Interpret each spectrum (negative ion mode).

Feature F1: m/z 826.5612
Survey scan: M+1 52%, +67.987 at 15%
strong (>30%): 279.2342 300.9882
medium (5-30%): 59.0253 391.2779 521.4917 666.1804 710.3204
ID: Composition C45H81NO10P-; not identified further. It comes off at 616 s. Collision energy 40.

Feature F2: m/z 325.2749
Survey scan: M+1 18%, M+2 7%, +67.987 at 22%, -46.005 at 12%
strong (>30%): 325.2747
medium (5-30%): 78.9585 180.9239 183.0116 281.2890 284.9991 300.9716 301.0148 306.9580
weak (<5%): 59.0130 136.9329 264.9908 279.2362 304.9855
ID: Best ion formula, uncertain: C20H37O3-. A better scan would help confirm this. It comes off at 614 s. Collision energy 40.

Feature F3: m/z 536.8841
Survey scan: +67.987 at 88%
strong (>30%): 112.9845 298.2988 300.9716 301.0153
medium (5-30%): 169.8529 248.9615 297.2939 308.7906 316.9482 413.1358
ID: Likely inorganic or metal-containing ion. It comes off at 616 s. Collision energy 40.

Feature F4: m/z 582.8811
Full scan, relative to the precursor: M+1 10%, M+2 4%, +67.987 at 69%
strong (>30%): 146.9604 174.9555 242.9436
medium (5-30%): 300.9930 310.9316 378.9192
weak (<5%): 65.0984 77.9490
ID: Likely inorganic or metal-containing ion. It comes off at 616 s. Collision energy 40.

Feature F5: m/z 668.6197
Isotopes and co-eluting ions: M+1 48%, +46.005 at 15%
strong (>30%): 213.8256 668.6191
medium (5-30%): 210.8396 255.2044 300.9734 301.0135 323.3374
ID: Best ion formula, uncertain: C41H82NO5-. A better scan would help confirm this. Much of the strong signal is not assigned to this ion. It comes off at 615 s. Collision energy 40.

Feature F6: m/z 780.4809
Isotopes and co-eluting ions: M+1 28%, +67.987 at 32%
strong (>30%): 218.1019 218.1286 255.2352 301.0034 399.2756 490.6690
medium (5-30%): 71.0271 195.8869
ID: Best ion formula, uncertain: C40H72NNaO10P-. This ion alone may not settle the call. It comes off at 613 s. Collision energy 40.

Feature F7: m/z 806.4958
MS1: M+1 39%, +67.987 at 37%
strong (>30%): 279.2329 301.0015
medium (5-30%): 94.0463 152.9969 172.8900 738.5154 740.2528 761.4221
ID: Best ion formula, uncertain: C42H74NNaO10P-. This ion alone may not settle the call. It comes off at 616 s. Collision energy 40.

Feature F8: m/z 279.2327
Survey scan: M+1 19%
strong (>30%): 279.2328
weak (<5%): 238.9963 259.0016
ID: Best ion formula, uncertain: C18H31O2-. A better scan would help confirm this. It comes off at 617 s. Collision energy 40.

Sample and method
Species: Triticum aestivum
MS platform: Thermo Q Exactive HF-X Orbitrap
Sample: strain: Zhengmai 7698; material: grain; method: negative polarity, C18; extract: 80% methanol; cultivar: ZM7698; chromatography: Reversed phase; Thermo Hypersil GOLD C18 (100 x 2.1mm, 1.9um)
Data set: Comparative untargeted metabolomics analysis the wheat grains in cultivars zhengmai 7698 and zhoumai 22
